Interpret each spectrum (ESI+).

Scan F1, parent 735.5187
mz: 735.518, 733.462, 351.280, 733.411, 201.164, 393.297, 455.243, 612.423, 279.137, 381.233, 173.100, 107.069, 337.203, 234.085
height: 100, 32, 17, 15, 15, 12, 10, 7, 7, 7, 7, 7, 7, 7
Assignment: Best ion formula, uncertain: C37H76NaO12+. This ion alone may not settle the call. RT 458 s.

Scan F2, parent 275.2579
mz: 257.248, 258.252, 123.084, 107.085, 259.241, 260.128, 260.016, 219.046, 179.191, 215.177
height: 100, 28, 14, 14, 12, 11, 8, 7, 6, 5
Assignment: Losses from the precursor: H2O to 257.248. Best ion formula, uncertain: C16H35O3+. This scan alone may not settle the call. Confidence 0.71. RT 459 s.

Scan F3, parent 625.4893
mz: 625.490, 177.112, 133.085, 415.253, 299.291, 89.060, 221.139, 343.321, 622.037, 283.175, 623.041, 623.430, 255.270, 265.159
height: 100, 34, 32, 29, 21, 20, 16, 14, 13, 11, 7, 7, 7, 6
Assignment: Assigned ions: 415.253 C18H39O10+, 177.112 C8H17O4+, 133.085 C6H13O3+. [M+H]+ of C33H68O10; a weak lead is CCCCCCCCCCCCCCCOCCOCCOCCOCCOCCOCCOCCOCCOCCO or something close to it. Class: Organooxygen compounds. Confidence 0.50. RT 459 s.
Possible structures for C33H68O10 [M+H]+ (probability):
  CCCCCCCCCCCCCCCOCCOCCOCCOCCOCCOCCOCCOCCOCCO: 34%
  other: 66%

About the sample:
Species: Homo sapiens
Acquired on: maXis
Preparation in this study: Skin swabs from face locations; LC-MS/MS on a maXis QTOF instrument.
Material: facial skin swab
Treatment: Colgate facial cleanser
Time: day 14, 88 hours after use
Title: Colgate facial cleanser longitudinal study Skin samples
